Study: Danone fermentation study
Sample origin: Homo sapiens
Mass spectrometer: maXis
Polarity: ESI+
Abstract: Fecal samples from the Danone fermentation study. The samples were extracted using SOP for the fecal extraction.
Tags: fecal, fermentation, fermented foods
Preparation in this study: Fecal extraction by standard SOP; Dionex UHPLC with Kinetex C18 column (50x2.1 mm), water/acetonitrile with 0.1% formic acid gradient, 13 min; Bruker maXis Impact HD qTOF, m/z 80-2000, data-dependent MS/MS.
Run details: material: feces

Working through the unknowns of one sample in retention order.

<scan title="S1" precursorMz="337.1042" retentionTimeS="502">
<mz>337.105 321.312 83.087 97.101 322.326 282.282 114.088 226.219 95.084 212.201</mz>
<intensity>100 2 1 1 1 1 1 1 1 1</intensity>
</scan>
Tentative composition C18H18NaO5+. A better scan would help confirm this.

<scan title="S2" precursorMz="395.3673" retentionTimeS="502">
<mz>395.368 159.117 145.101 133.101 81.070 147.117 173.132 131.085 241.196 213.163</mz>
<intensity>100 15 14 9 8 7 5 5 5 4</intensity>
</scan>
Tentative composition C29H47+. Estimated probability 0.88.
Assigned peaks: 81.070: C6H9+ | 131.085: C10H11+ | 133.101: C10H13+ | 145.101: C11H13+ | 147.117: C11H15+ | 159.117: C12H15+ | 173.132: C13H17+ | 213.163: C16H21+ (C13H26 lost) | 241.196: C18H25+ (C11H22 lost) | 395.368: C29H47+ precursor
Chance of each structure: Ikshusterol, CCC(CCC(C)C1CCC2C3C(O)C=C4CC(O)CCC4(C)C3CCC12C)C(C)C as [M+H-2H2O]+ 19% | Stigmast-4-ene-3,6-diol, CCC(CCC(C)C1CCC2C3CC(O)C4=CC(O)CCC4(C)C3CCC12C)C(C)C as [M+H-2H2O]+ 4% | CCC(CCC(C)C1CCC2C3C=CC4=CC=CCC4(C)C3CCC12C)C(C)C as [M+H]+ 4% | something else 73%

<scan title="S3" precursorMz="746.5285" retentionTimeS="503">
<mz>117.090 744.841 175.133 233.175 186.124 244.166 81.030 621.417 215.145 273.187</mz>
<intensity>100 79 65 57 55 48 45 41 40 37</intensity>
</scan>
Unknown.

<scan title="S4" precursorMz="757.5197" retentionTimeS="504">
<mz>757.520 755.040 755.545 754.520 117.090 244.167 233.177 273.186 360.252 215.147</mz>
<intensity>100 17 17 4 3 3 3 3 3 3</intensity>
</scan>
Tentative composition C41H75NO9P+. The selected precursor is its M+1 isotope peak.

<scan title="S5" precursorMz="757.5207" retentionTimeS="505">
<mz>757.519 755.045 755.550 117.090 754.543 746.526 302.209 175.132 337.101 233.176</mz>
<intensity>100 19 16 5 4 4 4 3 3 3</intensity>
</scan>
Tentative composition C41H75NO9P+. The selected precursor is its M+1 isotope peak.

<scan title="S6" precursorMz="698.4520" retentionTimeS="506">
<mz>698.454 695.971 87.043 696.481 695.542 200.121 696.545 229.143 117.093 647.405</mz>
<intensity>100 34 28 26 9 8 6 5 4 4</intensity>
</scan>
Small ions: 87.043 C4H7O2+.

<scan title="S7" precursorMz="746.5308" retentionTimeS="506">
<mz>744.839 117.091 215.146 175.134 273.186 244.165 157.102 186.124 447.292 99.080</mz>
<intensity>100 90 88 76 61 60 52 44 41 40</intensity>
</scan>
Small ions: 157.102 C12H13+, 117.091 C6H13O2+.

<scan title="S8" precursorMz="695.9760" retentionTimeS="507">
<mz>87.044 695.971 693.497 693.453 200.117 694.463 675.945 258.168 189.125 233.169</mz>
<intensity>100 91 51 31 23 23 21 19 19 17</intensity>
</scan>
Small ions: 87.044 C4H7O2+.
